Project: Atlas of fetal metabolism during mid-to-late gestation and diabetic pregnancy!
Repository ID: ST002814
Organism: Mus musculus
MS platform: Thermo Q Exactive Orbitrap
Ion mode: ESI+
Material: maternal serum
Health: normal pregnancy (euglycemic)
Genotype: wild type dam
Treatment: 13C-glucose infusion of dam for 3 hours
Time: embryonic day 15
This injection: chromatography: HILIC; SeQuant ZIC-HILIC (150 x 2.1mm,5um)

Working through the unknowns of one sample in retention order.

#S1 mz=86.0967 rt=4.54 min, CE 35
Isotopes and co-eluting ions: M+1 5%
dominant (> 50 %):
69.070 [C5H9+ loss of NH3] 86.097 [precursor]
minor (5–20 %):
57.058
trace (≤ 5 %):
56.050 [C3H6N+ loss of C2H6] 58.066 [C3H8N+ loss of C2H4]
Annotation: C5H12N+; most likely C5H11N as [M+H]+. No structure assigned.
Possible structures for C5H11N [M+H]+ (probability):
- pentan-2-imine, CCCC(C)=N 0.14
- Piperidine, C1CCNCC1 0.10
- none of these 0.76

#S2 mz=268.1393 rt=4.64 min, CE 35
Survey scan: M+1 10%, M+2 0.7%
dominant (> 50 %):
137.046 [C5H5N4O+]
minor (5–20 %):
86.097 [C5H12N+] 132.102 [C6H14NO2+]
Annotation: C11H18N5O3+; most likely C11H17N5O3 as [M+H]+. No structure assigned. Class: Carboxylic acids and derivatives.

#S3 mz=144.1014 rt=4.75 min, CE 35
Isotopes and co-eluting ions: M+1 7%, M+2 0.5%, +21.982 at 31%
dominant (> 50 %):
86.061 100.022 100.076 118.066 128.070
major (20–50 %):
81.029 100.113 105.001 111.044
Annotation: Ion formula probably C7H14NO2+. Some main peaks are unassigned, so the spectrum may be mixed.

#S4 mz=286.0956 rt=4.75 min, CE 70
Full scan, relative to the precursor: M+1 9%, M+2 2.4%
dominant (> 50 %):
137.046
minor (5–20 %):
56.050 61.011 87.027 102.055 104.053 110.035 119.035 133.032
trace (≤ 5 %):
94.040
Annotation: Small ions: 102.055 C4H8NO2+, 56.050 C3H6N+. No confident formula. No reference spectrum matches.

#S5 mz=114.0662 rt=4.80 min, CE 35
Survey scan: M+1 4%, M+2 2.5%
dominant (> 50 %):
114.066 [precursor]
minor (5–20 %):
86.072 [C3H8N3+ loss of CO]
trace (≤ 5 %):
72.045 [C3H6NO+ loss of CH2N2] 79.055 92.093 96.081 104.082
Annotation: Tentatively Creatinine, CN1CC(=O)NC1=N or a related isomer (C4H7N3O, [M+H]+). Class: Carboxylic acids and derivatives.
Possible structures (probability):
- Creatinine, CN1CC(=O)NC1=N as [M+H]+ 0.27
- Creatine, CN(CC(=O)O)C(=N)N as [M+H-H2O]+ 0.07
- none of these 0.66

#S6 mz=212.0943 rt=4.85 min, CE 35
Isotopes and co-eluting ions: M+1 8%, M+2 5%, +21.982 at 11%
dominant (> 50 %):
212.095 [precursor]
minor (5–20 %):
90.092 [C4H12NO+] 123.011 [C3H7O3S+ loss of C4H11NO]
trace (≤ 5 %):
58.066 [C3H8N+] 72.081 [C4H10N+] 168.069 [C5H14NO3S+ loss of C2H4O]
Annotation: Ion formula C7H18NO4S+; adduct and structure open. Class: Organic sulfonic acids and derivatives.
Possible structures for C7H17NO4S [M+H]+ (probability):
- C[N+](C)(CCO)CCCS(=O)(=O)[O-] 0.30
- none of these 0.70

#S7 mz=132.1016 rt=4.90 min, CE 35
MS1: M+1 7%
dominant (> 50 %):
86.097 [C5H12N+ loss of CH2O2]
trace (≤ 5 %):
69.071 [C5H9+ loss of CH5NO2]
Annotation: C6H14NO2+; most likely C6H13NO2 as [M+H]+. No structure assigned. Class: Carboxylic acids and derivatives.
Possible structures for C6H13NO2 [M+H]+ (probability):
- Norleucine, CCCCC(N)C(=O)O 0.30
- Leucine, CC(C)CC(N)C(=O)O 0.12
- Isoleucine, CCC(C)C(N)C(=O)O 0.03
- none of these 0.55

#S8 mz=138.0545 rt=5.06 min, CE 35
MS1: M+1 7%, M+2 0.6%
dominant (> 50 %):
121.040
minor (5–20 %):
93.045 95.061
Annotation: Ion formula probably C7H8NO2+. Some main peaks are unassigned, so the spectrum may be mixed.

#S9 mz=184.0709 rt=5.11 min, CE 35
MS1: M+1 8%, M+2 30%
dominant (> 50 %):
110.071 [C5H8N3+ histidine immonium] 156.076 [C6H10N3O2+ loss of CO]
minor (5–20 %):
95.061 [C5H7N2+ loss of C2H3NO3] 104.107
trace (≤ 5 %):
138.066 [C6H8N3O+ loss of CH2O2] 140.035 [C6H6NO3+ loss of CH4N2]
Annotation: Likely 2-formamido-3-(1H-imidazol-5-yl)propanoic acid, O=CNC(Cc1cnc[nH]1)C(=O)O (C7H9N3O3, [M+H]+). Class: Carboxylic acids and derivatives.
Possible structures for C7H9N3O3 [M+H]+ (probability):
- 2-formamido-3-(1H-imidazol-5-yl)propanoic acid, O=CNC(Cc1cnc[nH]1)C(=O)O 0.74
- none of these 0.26

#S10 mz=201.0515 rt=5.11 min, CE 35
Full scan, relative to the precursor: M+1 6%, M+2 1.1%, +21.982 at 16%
dominant (> 50 %):
71.050 [C4H7O+] 101.060 [C5H9O2+ loss of H5O4P] 119.070 [C5H11O3+ (*CC(CO)(CO)CO)]
major (20–50 %):
82.990 [H4O3P+] 83.050 [C5H7O+]
minor (5–20 %):
89.060 [C4H9O2+] 137.081
trace (≤ 5 %):
165.031 [C5H10O4P+ loss of 2 H2O]
Annotation: Likely OCC(CO)(CO)COP(O)O (C5H13O6P, [M+H]+).
Possible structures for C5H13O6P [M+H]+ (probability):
- OCC(CO)(CO)COP(O)O 0.72
- none of these 0.28

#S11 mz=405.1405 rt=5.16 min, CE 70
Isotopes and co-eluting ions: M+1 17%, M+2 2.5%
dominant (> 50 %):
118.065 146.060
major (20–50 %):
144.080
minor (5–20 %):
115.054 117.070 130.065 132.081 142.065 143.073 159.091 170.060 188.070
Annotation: Small ions: 159.091 C10H11N2+, 144.080 C10H10N+, 142.065 C10H8N+, 132.081 C9H10N+, 130.065 C9H8N+, 118.065 C8H8N+, 117.070 C9H9+, 115.054 C9H7+. Tentative formulas, best first: C21H22N2NaO5+, score 0.39. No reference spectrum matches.

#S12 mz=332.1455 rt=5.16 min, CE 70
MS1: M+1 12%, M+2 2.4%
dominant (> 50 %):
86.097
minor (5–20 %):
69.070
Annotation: Small ions: 86.097 C5H12N+, 69.070 C5H9+. Commonly read as 86.097 (leucine or isoleucine immonium), though other structures fit. Tentative formulas, best first: C11H27NO8P+, score 0.33. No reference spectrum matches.

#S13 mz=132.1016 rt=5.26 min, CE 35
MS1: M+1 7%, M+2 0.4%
dominant (> 50 %):
86.097 [C5H12N+ loss of CH2O2]
trace (≤ 5 %):
69.071 [C5H9+ loss of CH5NO2] 132.102 [precursor]
Annotation: C6H14NO2+; most likely C6H13NO2 as [M+H]+. No structure assigned. Class: Carboxylic acids and derivatives.
Possible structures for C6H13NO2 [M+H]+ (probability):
- Norleucine, CCCCC(N)C(=O)O 0.30
- Leucine, CC(C)CC(N)C(=O)O 0.12
- none of these 0.58

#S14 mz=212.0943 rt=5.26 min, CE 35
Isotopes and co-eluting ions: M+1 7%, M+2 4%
dominant (> 50 %):
212.095 [precursor]
minor (5–20 %):
90.092 [C4H12NO+] 123.011 [C3H7O3S+ loss of C4H11NO]
trace (≤ 5 %):
58.066 [C3H8N+] 72.081 [C4H10N+] 168.069 [C5H14NO3S+ loss of C2H4O]
Annotation: Ion formula C7H18NO4S+; adduct and structure open. Class: Organic sulfonic acids and derivatives.
Possible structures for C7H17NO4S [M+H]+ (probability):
- C[N+](C)(CCO)CCCS(=O)(=O)[O-] 0.30
- none of these 0.70

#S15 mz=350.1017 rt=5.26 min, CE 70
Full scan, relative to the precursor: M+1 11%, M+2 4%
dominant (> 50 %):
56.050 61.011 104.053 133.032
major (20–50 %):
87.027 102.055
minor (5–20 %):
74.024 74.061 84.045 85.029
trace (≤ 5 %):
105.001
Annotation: Small ions: 102.055 C4H8NO2+, 85.029 C4H5O2+, 84.045 C4H6NO+, 74.061 C3H8NO+, 74.024 C2H4NO2+, 56.050 C3H6N+. No confident formula. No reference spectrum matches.
